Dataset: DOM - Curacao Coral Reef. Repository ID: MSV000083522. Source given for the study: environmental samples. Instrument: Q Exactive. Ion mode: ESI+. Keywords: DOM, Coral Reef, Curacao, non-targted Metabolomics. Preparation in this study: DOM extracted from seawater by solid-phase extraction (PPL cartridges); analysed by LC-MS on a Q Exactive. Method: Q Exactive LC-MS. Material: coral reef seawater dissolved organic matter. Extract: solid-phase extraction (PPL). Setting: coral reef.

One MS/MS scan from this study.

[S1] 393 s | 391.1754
89.060[78] = C4H9O2+
241.122[67] = C16H17O2+
255.102[57] = C16H15O3+
297.149[62] = C19H21O3+ (C2H6O4 lost)
315.123[59] = C18H19O5+ (C3H8O2 lost)
315.160[87] = C19H23O4+ (C2H4O3 lost)
329.175[77] = C20H25O4+ (CH2O3 lost)
347.149[58] = C19H23O6+ (C2H4O lost)
357.170[71]
375.184[100]
Identity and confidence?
C21H27O7+; most likely C21H26O7 as [M+H]+. No structure assigned.
